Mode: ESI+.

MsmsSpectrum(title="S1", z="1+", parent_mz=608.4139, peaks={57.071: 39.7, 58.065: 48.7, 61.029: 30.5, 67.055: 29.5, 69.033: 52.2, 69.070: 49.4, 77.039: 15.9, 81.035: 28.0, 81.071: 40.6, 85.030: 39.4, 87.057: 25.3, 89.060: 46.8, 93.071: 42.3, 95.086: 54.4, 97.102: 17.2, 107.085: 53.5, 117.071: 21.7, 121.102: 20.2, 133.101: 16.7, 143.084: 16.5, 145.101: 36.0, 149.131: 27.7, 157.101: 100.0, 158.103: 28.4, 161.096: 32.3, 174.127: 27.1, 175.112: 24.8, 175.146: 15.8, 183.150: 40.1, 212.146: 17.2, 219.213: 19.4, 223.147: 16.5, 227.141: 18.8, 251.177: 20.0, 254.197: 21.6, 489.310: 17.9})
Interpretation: Ion formula probably C34H58NO8+. Eluted at 11.4 min.
Peaks:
- m/z 489.310 C28H43NO6+•
- m/z 175.112 C12H15O+
- m/z 174.127 C12H16N+
- m/z 161.096 C11H13O+
- m/z 157.101 C12H13+
- m/z 145.101 C11H13+
- m/z 133.101 C10H13+
- m/z 121.102 C9H13+
- m/z 107.085 C8H11+
- m/z 97.102 C7H13+
- m/z 95.086 C7H11+
- m/z 93.071 C7H9+
- m/z 81.071 C6H9+
- m/z 77.039 C6H5+
- m/z 69.070 C5H9+
- m/z 69.033 C4H5O+
- m/z 67.055 C5H7+
- m/z 61.029 C2H5O2+
- m/z 57.071 C4H9+

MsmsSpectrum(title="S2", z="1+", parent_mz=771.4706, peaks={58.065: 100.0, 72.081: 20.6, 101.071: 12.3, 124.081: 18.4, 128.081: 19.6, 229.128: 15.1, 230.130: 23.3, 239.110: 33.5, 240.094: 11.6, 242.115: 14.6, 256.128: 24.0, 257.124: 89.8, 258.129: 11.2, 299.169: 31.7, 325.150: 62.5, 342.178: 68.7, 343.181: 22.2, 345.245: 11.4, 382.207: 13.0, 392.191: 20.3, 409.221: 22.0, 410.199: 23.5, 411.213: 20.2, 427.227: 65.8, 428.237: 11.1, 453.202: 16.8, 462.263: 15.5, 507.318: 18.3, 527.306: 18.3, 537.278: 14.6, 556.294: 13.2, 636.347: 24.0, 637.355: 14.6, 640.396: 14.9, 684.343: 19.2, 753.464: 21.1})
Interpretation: Losses from the precursor: H2O to 753.464. Fragments with one fitting formula: 101.071 C4H9N2O+, 72.081 C4H10N+, 58.065 C3H8N+. No confident formula. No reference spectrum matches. Eluted at 11.4 min.

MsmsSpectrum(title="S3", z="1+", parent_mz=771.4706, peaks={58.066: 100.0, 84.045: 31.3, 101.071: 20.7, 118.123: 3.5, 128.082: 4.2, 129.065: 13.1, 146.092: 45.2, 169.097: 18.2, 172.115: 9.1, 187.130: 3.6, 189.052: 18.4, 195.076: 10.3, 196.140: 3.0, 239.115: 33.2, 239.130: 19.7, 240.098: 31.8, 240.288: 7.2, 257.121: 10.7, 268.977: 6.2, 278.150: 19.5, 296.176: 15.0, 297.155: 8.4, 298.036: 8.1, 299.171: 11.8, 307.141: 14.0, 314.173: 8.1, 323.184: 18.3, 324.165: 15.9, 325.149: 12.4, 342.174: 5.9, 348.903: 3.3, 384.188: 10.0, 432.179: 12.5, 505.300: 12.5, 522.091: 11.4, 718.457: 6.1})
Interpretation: Fragments with one fitting formula: 129.065 C5H9N2O2+, 101.071 C4H9N2O+, 84.045 C4H6NO+, 58.066 C3H8N+. No confident formula. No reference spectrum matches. Eluted at 11.4 min.

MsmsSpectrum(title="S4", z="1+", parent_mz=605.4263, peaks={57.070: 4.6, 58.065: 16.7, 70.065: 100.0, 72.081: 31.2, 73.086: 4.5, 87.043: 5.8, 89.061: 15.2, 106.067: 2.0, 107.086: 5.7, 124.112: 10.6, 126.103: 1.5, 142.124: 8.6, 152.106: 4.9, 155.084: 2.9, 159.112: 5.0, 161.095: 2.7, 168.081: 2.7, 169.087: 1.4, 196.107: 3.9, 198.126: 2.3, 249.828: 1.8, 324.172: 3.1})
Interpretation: Fragments with one fitting formula: 142.124 C8H16NO+, 124.112 C8H14N+, 107.086 C8H11+, 72.081 C4H10N+, 70.065 C4H8N+, 58.065 C3H8N+. Formula candidates: C33H57N4O6+, score 0.09. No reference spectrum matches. Eluted at 11.5 min.

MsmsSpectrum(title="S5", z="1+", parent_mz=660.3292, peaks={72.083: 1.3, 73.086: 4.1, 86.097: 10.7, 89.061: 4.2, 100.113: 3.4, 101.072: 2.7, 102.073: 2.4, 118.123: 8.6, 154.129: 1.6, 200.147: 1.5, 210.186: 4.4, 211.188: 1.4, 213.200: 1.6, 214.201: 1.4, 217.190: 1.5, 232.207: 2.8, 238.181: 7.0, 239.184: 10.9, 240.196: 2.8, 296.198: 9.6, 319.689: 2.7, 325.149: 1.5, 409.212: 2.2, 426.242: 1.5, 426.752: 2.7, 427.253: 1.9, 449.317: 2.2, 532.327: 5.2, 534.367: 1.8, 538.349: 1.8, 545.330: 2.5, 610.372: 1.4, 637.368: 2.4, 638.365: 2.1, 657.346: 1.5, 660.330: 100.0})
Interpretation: Fragments with one fitting formula: 118.123 C6H16NO+, 101.072 C4H9N2O+, 100.113 C6H14N+, 86.097 C5H12N+. No confident formula. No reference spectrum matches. Eluted at 11.5 min.

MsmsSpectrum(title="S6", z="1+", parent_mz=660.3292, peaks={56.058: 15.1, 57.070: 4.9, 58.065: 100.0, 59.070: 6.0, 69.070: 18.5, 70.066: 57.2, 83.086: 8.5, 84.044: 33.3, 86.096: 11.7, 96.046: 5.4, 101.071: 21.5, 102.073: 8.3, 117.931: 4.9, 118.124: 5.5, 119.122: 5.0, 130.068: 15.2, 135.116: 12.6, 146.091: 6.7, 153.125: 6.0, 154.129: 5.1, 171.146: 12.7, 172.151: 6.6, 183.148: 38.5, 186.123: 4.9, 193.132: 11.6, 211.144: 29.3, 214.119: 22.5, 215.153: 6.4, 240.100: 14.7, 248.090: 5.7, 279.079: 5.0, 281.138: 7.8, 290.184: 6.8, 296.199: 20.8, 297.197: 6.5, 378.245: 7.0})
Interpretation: Fragments with one fitting formula: 101.071 C4H9N2O+, 86.096 C5H12N+, 83.086 C6H11+, 70.066 C4H8N+, 69.070 C5H9+, 58.065 C3H8N+. No confident formula. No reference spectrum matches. Eluted at 11.5 min.

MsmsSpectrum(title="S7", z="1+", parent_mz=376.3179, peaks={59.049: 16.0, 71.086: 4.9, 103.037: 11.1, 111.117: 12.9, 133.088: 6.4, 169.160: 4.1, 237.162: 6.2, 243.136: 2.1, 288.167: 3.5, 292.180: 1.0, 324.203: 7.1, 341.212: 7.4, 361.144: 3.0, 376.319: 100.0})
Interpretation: Fragments with one fitting formula: 111.117 C8H15+, 71.086 C5H11+, 59.049 C3H7O+. No confident formula. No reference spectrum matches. Eluted at 11.6 min.

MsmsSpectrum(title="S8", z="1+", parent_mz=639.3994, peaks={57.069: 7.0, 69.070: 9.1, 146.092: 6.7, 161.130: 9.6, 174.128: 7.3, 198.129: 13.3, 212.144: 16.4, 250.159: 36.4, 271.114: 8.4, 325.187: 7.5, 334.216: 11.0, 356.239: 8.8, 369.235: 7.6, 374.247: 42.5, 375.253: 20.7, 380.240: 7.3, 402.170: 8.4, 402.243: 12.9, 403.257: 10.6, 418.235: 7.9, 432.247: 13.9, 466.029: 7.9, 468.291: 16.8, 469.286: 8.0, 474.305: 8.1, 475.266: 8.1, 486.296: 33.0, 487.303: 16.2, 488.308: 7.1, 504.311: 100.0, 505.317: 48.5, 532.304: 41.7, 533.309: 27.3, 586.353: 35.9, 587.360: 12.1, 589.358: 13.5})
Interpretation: Ion formula probably C37H55N2O7+. Eluted at 11.6 min.
Peaks:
- m/z 587.360 C37H49NO5+•
- m/z 586.353 C37H48NO5+ (loss of 2 H2O + NH3)
- m/z 505.317 C29H45O7+
- m/z 504.311 C32H42NO4+
- m/z 402.243 C27H32NO2+
- m/z 375.253 C23H35O4+
- m/z 374.247 C23H34O4+•
- m/z 356.239 C26H30N+
- m/z 334.216 C20H30O4+•
- m/z 250.159 C18H20N+
- m/z 212.144 C15H18N+
- m/z 198.129 C14H16N+
- m/z 174.128 C12H16N+
- m/z 69.070 C5H9+
- m/z 57.069 C4H9+

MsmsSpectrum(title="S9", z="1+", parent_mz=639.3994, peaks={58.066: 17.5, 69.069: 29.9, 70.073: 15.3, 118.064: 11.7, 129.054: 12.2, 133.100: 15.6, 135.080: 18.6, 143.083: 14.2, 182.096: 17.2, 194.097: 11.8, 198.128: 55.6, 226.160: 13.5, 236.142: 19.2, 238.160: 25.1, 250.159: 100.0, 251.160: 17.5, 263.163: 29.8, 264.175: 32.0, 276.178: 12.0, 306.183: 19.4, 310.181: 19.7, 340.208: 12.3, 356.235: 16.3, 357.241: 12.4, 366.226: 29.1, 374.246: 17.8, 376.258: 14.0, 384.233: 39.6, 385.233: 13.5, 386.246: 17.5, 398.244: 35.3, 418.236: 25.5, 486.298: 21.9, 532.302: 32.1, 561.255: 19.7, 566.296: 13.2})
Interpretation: Ion formula probably C37H55N2O7+. Eluted at 11.6 min.
Peaks:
- m/z 486.298 C29H42O6+•
- m/z 418.236 C24H34O6+•
- m/z 398.244 C25H34O4+•
- m/z 386.246 C24H34O4+•
- m/z 385.233 C19H33N2O6+
- m/z 374.246 C23H34O4+•
- m/z 356.235 C23H32O3+•
- m/z 340.208 C25H26N+
- m/z 310.181 C20H24NO2+
- m/z 306.183 C18H26O4+•
- m/z 264.175 C19H22N+
- m/z 250.159 C18H20N+
- m/z 238.160 C17H20N+
- m/z 236.142 C14H20O3+•
- m/z 226.160 C16H20N+
- m/z 198.128 C14H16N+
- m/z 194.097 C14H12N+
- m/z 135.080 C9H11O+
- m/z 129.054 C6H9O3+

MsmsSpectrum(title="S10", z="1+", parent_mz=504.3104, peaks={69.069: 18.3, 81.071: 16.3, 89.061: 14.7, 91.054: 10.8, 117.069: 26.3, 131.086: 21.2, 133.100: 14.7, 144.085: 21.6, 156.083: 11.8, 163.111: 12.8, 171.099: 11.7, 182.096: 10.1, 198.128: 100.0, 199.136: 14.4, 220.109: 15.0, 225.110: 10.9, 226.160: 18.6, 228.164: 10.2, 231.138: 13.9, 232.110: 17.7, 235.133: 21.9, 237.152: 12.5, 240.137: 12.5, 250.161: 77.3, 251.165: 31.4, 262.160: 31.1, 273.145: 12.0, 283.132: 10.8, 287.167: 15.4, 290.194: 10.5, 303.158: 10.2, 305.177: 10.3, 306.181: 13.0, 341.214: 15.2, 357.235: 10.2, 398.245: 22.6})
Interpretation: Fragments with one fitting formula: 131.086 C10H11+. Formula candidates: C32H42NO4+, score 0.23. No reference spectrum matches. Eluted at 11.6 min.

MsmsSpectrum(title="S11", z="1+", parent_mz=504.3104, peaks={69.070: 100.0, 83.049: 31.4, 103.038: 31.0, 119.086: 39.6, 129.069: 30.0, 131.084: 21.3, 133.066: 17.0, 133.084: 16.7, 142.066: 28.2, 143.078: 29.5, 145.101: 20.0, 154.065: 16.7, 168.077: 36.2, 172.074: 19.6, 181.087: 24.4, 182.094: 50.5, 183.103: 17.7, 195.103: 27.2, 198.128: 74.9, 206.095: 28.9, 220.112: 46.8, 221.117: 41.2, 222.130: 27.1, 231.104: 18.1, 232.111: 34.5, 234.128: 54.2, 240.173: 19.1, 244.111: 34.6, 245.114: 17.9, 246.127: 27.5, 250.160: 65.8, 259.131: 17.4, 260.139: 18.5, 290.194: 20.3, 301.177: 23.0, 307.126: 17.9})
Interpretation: Fragments with one fitting formula: 145.101 C11H13+, 119.086 C9H11+, 69.070 C5H9+. No confident formula. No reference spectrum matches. Eluted at 11.6 min.

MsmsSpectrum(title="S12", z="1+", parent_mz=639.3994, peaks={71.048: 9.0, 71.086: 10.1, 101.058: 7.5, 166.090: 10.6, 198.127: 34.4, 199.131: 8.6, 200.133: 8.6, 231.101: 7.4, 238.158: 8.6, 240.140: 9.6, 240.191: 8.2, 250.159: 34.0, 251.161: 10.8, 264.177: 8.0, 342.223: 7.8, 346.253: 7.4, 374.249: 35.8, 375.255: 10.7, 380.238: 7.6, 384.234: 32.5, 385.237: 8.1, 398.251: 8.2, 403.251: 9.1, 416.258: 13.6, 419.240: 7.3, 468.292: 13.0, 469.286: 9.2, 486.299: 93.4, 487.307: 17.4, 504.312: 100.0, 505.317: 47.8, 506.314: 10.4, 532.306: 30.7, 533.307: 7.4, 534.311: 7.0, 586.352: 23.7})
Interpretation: Ion formula probably C37H55N2O7+. Eluted at 11.6 min.
Peaks:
- m/z 586.352 C37H48NO5+ (loss of 2 H2O + NH3)
- m/z 504.312 C32H42NO4+
- m/z 487.307 C29H43O6+
- m/z 486.299 C29H42O6+•
- m/z 416.258 C28H34NO2+
- m/z 375.255 C23H35O4+
- m/z 374.249 C26H32NO+
- m/z 346.253 C25H32N+
- m/z 342.223 C25H28N+
- m/z 250.159 C18H20N+
- m/z 71.086 C5H11+

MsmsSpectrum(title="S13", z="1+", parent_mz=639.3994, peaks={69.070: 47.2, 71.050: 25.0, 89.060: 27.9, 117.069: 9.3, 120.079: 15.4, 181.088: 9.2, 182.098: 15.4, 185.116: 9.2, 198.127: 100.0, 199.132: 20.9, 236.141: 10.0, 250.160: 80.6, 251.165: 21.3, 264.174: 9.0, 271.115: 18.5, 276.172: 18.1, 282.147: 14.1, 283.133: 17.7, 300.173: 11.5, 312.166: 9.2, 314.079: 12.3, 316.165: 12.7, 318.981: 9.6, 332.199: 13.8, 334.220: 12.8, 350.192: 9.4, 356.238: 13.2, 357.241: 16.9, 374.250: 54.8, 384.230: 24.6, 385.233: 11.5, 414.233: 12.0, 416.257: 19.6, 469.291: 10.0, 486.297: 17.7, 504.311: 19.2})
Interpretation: Ion formula probably C37H55N2O7+. Eluted at 11.6 min.
Peaks:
- m/z 504.311 C32H42NO4+
- m/z 486.297 C29H42O6+•
- m/z 469.291 C24H41N2O7+
- m/z 416.257 C25H36O5+•
- m/z 384.230 C24H32O4+•
- m/z 374.250 C26H32NO+
- m/z 357.241 C18H33N2O5+
- m/z 356.238 C26H30N+
- m/z 350.192 C26H24N+
- m/z 332.199 C20H28O4+•
- m/z 316.165 C14H24N2O6+•
- m/z 314.079 C17H14O6+•
- m/z 300.173 C19H24O3+•
- m/z 283.133 C18H19O3+
- m/z 282.147 C15H22O5+•
- m/z 276.172 C17H24O3+•
- m/z 250.160 C18H20N+
- m/z 236.141 C14H20O3+•
- m/z 198.127 C14H16N+
- m/z 182.098 C13H12N+
- m/z 117.069 C9H9+
- m/z 71.050 C4H7O+
- m/z 69.070 C5H9+

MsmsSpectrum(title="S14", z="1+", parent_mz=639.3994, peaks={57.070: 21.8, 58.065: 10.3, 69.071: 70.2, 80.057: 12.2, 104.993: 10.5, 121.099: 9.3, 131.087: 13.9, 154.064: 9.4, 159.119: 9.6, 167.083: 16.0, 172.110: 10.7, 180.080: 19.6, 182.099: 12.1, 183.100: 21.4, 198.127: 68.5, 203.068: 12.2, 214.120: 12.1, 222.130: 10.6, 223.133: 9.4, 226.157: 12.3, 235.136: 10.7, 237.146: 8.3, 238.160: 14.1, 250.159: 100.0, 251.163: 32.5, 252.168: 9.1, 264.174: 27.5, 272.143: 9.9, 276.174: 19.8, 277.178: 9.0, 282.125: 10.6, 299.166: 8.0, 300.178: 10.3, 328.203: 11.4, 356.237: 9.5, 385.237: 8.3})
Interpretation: Ion formula probably C37H55N2O7+. Eluted at 11.6 min.
Peaks:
- m/z 385.237 C24H33O4+
- m/z 356.237 C26H30N+
- m/z 328.203 C21H28O3+•
- m/z 299.166 C19H23O3+
- m/z 282.125 C18H18O3+•
- m/z 272.143 C20H18N+
- m/z 250.159 C18H20N+
- m/z 238.160 C17H20N+
- m/z 237.146 C9H21N2O5+
- m/z 235.136 C17H17N+•
- m/z 223.133 C13H19O3+
- m/z 198.127 C14H16N+
- m/z 154.064 C11H8N+
- m/z 131.087 C10H11+
- m/z 69.071 C5H9+
- m/z 58.065 C3H8N+
- m/z 57.070 C4H9+

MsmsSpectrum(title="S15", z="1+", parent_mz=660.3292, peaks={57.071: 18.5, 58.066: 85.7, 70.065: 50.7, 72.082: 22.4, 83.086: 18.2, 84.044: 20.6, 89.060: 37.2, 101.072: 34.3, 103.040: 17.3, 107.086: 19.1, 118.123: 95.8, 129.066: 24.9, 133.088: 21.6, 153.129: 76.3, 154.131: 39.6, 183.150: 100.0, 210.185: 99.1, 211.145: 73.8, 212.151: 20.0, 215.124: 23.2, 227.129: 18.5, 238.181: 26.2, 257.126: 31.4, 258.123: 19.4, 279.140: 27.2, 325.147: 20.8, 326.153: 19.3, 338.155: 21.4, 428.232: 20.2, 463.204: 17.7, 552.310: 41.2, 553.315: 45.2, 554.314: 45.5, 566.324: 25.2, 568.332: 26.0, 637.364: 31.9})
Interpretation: Fragments with one fitting formula: 129.066 C5H9N2O2+, 118.123 C6H16NO+, 107.086 C8H11+, 103.040 C4H7O3+, 101.072 C4H9N2O+, 89.060 C4H9O2+, 83.086 C6H11+, 70.065 C4H8N+. No confident formula. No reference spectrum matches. Eluted at 11.6 min.

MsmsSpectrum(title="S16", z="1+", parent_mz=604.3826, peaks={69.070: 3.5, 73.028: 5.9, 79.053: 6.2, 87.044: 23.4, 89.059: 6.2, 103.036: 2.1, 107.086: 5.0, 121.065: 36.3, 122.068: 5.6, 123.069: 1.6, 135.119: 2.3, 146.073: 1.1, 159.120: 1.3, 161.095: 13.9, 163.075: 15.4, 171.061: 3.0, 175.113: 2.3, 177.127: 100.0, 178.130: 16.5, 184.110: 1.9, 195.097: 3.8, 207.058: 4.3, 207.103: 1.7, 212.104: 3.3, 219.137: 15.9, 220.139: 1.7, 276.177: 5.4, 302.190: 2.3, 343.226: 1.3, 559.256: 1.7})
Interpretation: [M+NH4]+ of C34H50O8, probably Cc1cc(CCC(=O)OCCOCCOCCOC(=O)CCc2cc(C)c(O)c(C(C)(C)C)c2)cc(C(C)(C)C)c1O. Class: Benzene and substituted derivatives. Eluted at 11.6 min.
Chance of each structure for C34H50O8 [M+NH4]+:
- Cc1cc(CCC(=O)OCCOCCOCCOC(=O)CCc2cc(C)c(O)c(C(C)(C)C)c2)cc(C(C)(C)C)c1O 70%
- Cc1cc(CCC(=O)OCCOCCOCCOC(=O)CCc2cc(C)c(O)c(C(C)(C)C)c2)cc(CC(C)C)c1O 3%
- not listed 27%
Peaks:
- m/z 177.127 C12H17O+ from *Cc1cc(C)c(O)c(C(C)(C)C)c1
- m/z 163.075 C10H11O2+
- m/z 121.065 C8H9O+
- m/z 107.086 C8H11+
- m/z 87.044 C4H7O2+

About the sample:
Sample origin: Tolypocladium inflatum
Acquired on: 6545 Q-TOF LC/MS
Preparation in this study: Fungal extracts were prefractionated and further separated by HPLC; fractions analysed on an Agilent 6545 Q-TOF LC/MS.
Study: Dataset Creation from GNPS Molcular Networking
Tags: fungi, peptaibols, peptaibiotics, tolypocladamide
